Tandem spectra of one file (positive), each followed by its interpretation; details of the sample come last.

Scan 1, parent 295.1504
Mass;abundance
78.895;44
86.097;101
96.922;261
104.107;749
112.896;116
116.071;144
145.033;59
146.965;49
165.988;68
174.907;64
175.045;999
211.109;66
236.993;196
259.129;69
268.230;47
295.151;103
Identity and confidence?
Tentative composition C11H23N2O7+. This scan alone may not settle the call. Much of the strong signal is not assigned to this ion. Elutes at 14 s.

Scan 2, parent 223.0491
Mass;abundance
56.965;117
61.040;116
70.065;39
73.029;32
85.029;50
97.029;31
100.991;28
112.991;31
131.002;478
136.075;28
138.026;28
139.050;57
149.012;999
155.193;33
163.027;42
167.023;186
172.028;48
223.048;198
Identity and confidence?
Likely calcium adduct ion: CaC6H15O6+. (p = 0.86). Elutes at 18 s.

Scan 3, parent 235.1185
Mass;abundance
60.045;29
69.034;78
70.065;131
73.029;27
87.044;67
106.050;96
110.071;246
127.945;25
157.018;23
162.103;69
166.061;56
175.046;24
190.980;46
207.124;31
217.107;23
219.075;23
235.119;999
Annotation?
Likely Cyclo(his-pro), O=C1C(Cc2cnc[nH]2)N=C(O)C2CCCN12 (C11H14N4O2, [M+H]+). Class: Carboxylic acids and derivatives. This scan alone may not settle the call. (p = 0.79). Elutes at 20 s.
Annotated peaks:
  235.119 C11H15N4O2+ (precursor)
  207.124 C10H15N4O+ loss of CO
  166.061 C7H8N3O2+ loss of C4H7N
  162.103 C9H12N3+ loss of C2H3NO2
  110.071 C5H8N3+ histidine immonium
  87.044 C4H7O2+
  73.029 C3H5O2+
  70.065 C4H8N+ pyrrolinium (proline/pyrrolidine immonium)
  69.034 C4H5O+
  60.045 C2H6NO+
Possible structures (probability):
  Cyclo(his-pro), O=C1C(Cc2cnc[nH]2)N=C(O)C2CCCN12 as [M+H]+, p=0.79
  Histidylproline, NC(Cc1c[nH]cn1)C(=O)N1CCCC1C(=O)O as [M+H-H2O]+, p=0.04
  none of these, p=0.17

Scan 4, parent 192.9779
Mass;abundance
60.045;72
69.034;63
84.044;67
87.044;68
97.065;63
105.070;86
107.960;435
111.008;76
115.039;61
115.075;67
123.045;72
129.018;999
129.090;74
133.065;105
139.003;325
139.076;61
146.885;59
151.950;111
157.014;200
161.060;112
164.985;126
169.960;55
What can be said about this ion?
Unknown. Elutes at 21 s.

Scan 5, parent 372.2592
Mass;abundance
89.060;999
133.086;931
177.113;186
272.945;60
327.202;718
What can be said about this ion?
C16H38NO8+; most likely C16H34O8 as [M+NH4]+. No structure assigned. (p = 0.72). Elutes at 123 s.
Annotated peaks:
  327.202 C14H31O8+ loss of C2H7N
  177.113 C8H17O4+
  133.086 C6H13O3+
  89.060 C4H9O2+
Possible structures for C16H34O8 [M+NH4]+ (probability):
  CCOCCOCCOCCOCCOCCOCCOCCO, p=0.48
  none of these, p=0.52

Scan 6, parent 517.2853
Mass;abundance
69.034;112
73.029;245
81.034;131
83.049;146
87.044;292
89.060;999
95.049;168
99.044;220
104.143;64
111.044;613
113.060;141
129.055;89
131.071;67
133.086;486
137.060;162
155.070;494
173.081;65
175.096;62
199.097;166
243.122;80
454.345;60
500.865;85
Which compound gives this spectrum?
Tentative formulas, best first: C22H45O13+ 0.85. If right, neutral C22H44O13, [M+H]+. Under C22H45O13+: fragment formulas: 243.122 C12H19O5+, 199.097 C10H15O4+, 175.096 C8H15O4+, 173.081 C8H13O4+, 155.070 C8H11O3+, 137.060 C8H9O2+, 133.086 C6H13O3+, 131.071 C6H11O3+, 129.055 C6H9O3+, 113.060 C6H9O2+, 111.044 C6H7O2+, 99.044 C5H7O2+, 95.049 C6H7O+, 89.060 C4H9O2+, 87.044 C4H7O2+, 83.049 C5H7O+, 81.034 C5H5O+, 73.029 C3H5O2+, 69.034 C4H5O+. Elutes at 135 s.

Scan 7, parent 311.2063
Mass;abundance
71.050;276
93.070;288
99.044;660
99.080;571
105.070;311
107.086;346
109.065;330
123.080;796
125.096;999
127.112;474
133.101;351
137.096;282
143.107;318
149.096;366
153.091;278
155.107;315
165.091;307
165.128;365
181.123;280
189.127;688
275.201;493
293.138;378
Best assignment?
By mass alone: 165.091 C10H13O2+, 109.065 C7H9O+, 107.086 C8H11+, 105.070 C8H9+, 99.080 C6H11O+, 99.044 C5H7O2+, 93.070 C7H9+, 71.050 C4H7O+. Tentative formulas, best first: C14H31O7+ 0.49. Elutes at 153 s.

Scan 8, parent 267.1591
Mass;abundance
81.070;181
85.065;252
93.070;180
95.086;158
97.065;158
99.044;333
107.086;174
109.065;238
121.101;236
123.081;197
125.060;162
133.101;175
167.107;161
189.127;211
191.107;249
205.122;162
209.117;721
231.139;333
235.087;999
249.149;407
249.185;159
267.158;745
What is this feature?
C15H23O4+; most likely C15H22O4 as [M+H]+. No structure assigned. (p = 0.77). Elutes at 233 s.
Annotated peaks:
  267.158 C15H23O4+ (precursor)
  249.149 C15H21O3+ loss of H2O
  231.139 C15H19O2+ loss of 2 H2O
  209.117 C12H17O3+ loss of C3H6O
  205.122 C13H17O2+ loss of C2H6O2
  191.107 C12H15O2+ loss of C3H8O2
  189.127 C13H17O+ loss of C2H6O3
  167.107 C10H15O2+
  133.101 C10H13+
  125.060 C7H9O2+
  123.081 C8H11O+
  121.101 C9H13+
  109.065 C7H9O+
  107.086 C8H11+
  99.044 C5H7O2+
  97.065 C6H9O+
  95.086 C7H11+
  93.070 C7H9+
  85.065 C5H9O+
  81.070 C6H9+

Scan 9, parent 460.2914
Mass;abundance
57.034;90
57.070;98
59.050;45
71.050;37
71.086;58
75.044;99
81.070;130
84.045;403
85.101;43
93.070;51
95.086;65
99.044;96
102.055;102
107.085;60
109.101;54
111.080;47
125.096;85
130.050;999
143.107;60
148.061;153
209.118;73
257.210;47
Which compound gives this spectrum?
C23H42NO8+; most likely C23H41NO8 as [M+H]+. No structure assigned. Class: Carboxylic acids and derivatives. (p = 0.77). Elutes at 262 s.
Annotated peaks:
  209.118 C12H17O3+
  148.061 C5H10NO4+
  143.107 C8H15O2+
  130.050 C5H8NO3+
  125.096 C8H13O+
  111.080 C7H11O+
  109.101 C8H13+
  107.085 C8H11+
  102.055 C4H8NO2+
  99.044 C5H7O2+
  95.086 C7H11+
  93.070 C7H9+
  85.101 C6H13+
  84.045 C4H6NO+
  81.070 C6H9+
  75.044 C3H7O2+
  71.086 C5H11+
  59.050 C3H7O+
  57.070 C4H9+
  57.034 C3H5O+

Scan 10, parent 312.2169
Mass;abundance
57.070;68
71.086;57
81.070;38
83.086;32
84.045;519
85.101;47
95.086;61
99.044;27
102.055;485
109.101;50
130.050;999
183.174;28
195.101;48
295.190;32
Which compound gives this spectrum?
Likely glutamate dodecanoic acid, CCCCCCCCCCCC(=O)NC(CCC(=O)O)C(=O)O or a close isomer (C17H31NO5, [M+H-H2O]+). Class: Carboxylic acids and derivatives. (p = 0.79). Elutes at 283 s.
Annotated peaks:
  195.101 C11H15O3+
  130.050 C5H8NO3+
  109.101 C8H13+
  102.055 C4H8NO2+
  95.086 C7H11+
  85.101 C6H13+
  84.045 C4H6NO+
  71.086 C5H11+
  57.070 C4H9+
Possible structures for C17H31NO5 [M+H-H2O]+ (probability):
  glutamate dodecanoic acid, CCCCCCCCCCCC(=O)NC(CCC(=O)O)C(=O)O, p=0.79
  none of these, p=0.21

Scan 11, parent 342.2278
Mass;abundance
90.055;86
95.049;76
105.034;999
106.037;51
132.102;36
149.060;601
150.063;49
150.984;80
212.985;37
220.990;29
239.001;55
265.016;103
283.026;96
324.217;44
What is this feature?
C18H32NO5+; most likely C18H28O5 as [M+NH4]+. No structure assigned. (p = 0.84). Elutes at 296 s.
Annotated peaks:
  324.217 C18H30NO4+ loss of H2O
  149.060 C9H9O2+
  105.034 C7H5O+
  95.049 C6H7O+
Possible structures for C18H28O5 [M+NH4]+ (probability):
  2-[2-(2-pentoxyethoxy)ethoxy]ethyl benzoate, CCCCCOCCOCCOCCOC(=O)c1ccccc1, p=0.15
  2-[2-[2-(2-methylbutoxy)ethoxy]ethoxy]ethyl benzoate, CCC(C)COCCOCCOCCOC(=O)c1ccccc1, p=0.12
  none of these, p=0.73

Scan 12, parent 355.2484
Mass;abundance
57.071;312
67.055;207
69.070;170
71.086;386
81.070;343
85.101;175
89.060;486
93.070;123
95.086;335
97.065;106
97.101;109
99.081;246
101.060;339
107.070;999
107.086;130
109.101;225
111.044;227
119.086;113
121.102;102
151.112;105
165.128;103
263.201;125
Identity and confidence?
C20H35O5+; most likely C20H34O5 as [M+H]+. No structure assigned. (p = 0.77). Elutes at 309 s.
Annotated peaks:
  263.201 C17H27O2+ loss of C3H8O3
  165.128 C11H17O+
  151.112 C10H15O+
  121.102 C9H13+
  119.086 C9H11+
  111.044 C6H7O2+
  109.101 C8H13+
  107.086 C8H11+
  107.070 C4H11O3+
  101.060 C5H9O2+
  99.081 C6H11O+
  97.101 C7H13+
  97.065 C6H9O+
  95.086 C7H11+
  93.070 C7H9+
  85.101 C6H13+
  81.070 C6H9+
  71.086 C5H11+
  69.070 C5H9+
  67.055 C5H7+
  57.071 C4H9+

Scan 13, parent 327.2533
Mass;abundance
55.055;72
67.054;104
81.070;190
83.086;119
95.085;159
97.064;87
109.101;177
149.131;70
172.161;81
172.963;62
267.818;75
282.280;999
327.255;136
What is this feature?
Tentative composition C19H35O4+. Elutes at 318 s.

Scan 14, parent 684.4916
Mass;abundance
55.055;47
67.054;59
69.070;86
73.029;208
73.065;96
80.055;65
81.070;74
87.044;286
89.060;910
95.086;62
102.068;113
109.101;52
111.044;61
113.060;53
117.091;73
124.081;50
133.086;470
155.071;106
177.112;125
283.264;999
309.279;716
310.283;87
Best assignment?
By mass alone: 155.071 C8H11O3+, 133.086 C6H13O3+, 117.091 C6H13O2+, 113.060 C6H9O2+, 111.044 C6H7O2+, 109.101 C8H13+, 95.086 C7H11+, 89.060 C4H9O2+, 87.044 C4H7O2+, 81.070 C6H9+, 73.065 C4H9O+, 73.029 C3H5O2+, 69.070 C5H9+, 67.054 C5H7+. Elutes at 369 s.

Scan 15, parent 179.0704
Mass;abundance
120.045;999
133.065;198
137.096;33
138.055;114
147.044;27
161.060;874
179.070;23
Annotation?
The ion is C10H11O3+. Much of the strong signal is not assigned to this ion. Elutes at 384 s.

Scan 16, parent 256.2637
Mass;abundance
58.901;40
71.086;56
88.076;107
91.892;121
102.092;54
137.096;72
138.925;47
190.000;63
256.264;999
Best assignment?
C16H34NO+; most likely C16H33NO as [M+H]+. No structure assigned. Elutes at 385 s.

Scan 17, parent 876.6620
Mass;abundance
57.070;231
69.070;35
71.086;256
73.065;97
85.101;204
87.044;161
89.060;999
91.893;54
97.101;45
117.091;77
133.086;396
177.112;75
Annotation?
[M+NH4]+ of C44H90O15; a weak lead is CCCCCCCCCCCCCCCCOCCOCCOCCOCCOCCOCCOCCOCCOCCOCCOCCOCCOCCOCCO or something close to it. Class: Organooxygen compounds. (p = 0.60). Elutes at 413 s.
Annotated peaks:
  177.112 C8H17O4+
  133.086 C6H13O3+
  117.091 C6H13O2+
  97.101 C7H13+
  89.060 C4H9O2+
  87.044 C4H7O2+
  85.101 C6H13+
  73.065 C4H9O+
  71.086 C5H11+
  57.070 C4H9+
Possible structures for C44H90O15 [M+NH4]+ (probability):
  CCCCCCCCCCCCCCCCOCCOCCOCCOCCOCCOCCOCCOCCOCCOCCOCCOCCOCCOCCO, p=0.60
  none of these, p=0.40

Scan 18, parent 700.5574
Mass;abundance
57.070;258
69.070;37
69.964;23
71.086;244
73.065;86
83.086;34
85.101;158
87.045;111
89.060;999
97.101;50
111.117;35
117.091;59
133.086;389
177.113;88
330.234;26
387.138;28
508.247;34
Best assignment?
[M+NH4]+ of C36H74O11; a weak lead is CCCCCCCCCCCCCCCCOCCOCCOCCOCCOCCOCCOCCOCCOCCOCCO or something close to it. (p = 0.51). Elutes at 418 s.
Annotated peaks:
  177.113 C8H17O4+
  133.086 C6H13O3+
  117.091 C6H13O2+
  97.101 C7H13+
  89.060 C4H9O2+
  87.045 C4H7O2+
  85.101 C6H13+
  73.065 C4H9O+
  71.086 C5H11+
  57.070 C4H9+
Possible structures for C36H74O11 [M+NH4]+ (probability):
  CCCCCCCCCCCCCCCCOCCOCCOCCOCCOCCOCCOCCOCCOCCOCCO, p=0.51
  none of these, p=0.49

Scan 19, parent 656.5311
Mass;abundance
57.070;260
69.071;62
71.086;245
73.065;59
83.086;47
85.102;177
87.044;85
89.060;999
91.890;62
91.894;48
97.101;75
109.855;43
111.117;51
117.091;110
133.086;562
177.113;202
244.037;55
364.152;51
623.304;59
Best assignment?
Likely CCCCCCCCCCCCCCCCOCCOCCOCCOCCOCCOCCOCCOCCOCCO or a close isomer (C34H70O10, [M+NH4]+). (p = 0.71). Elutes at 420 s.
Annotated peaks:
  117.091 C6H13O2+
  111.117 C8H15+
  97.101 C7H13+
  87.044 C4H7O2+
  85.102 C6H13+
  83.086 C6H11+
  73.065 C4H9O+
  71.086 C5H11+
  69.071 C5H9+
  57.070 C4H9+
Possible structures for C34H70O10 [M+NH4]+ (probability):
  CCCCCCCCCCCCCCCCOCCOCCOCCOCCOCCOCCOCCOCCOCCO, p=0.71
  none of these, p=0.29

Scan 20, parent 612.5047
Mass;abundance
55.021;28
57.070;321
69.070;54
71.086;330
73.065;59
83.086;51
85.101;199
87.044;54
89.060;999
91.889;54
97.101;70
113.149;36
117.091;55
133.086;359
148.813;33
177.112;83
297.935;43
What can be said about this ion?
[M+NH4]+ of C32H66O9; a weak lead is CCCCCCCCCCCCOCCOCCOCCOCCOCCOCCOCCOCCOCCCC or something close to it. (p = 0.64). Elutes at 421 s.
Annotated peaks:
  117.091 C6H13O2+
  97.101 C7H13+
  87.044 C4H7O2+
  85.101 C6H13+
  83.086 C6H11+
  73.065 C4H9O+
  71.086 C5H11+
  69.070 C5H9+
  57.070 C4H9+
Possible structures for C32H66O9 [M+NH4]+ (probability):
  CCCCCCCCCCCCOCCOCCOCCOCCOCCOCCOCCOCCOCCCC, p=0.64
  CCCCCCCCCCCCCCCCOCCOCCOCCOCCOCCOCCOCCOCCO, p=0.04
  none of these, p=0.32

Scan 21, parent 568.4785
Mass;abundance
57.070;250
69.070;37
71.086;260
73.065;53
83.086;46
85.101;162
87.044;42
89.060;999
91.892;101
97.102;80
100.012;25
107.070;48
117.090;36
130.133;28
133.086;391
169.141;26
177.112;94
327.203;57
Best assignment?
[M+NH4]+ of C30H62O8; a weak lead is CCCCCCCCCCCCCCCCOCCOCCOCCOCCOCCOCCOCCO or something close to it. (p = 0.66). Elutes at 423 s.
Annotated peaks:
  327.203 C14H31O8+
  107.070 C4H11O3+
  97.102 C7H13+
  87.044 C4H7O2+
  85.101 C6H13+
  83.086 C6H11+
  73.065 C4H9O+
  71.086 C5H11+
  57.070 C4H9+
Possible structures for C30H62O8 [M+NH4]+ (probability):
  CCCCCCCCCCCCCCCCOCCOCCOCCOCCOCCOCCOCCO, p=0.66
  none of these, p=0.34

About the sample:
Source: Homo sapiens
Mass spectrometer: Q Exactive
Material: skin swab
Title: Pharm vs Control Skin study
Tags: Skin, Metabolomics, Drugs
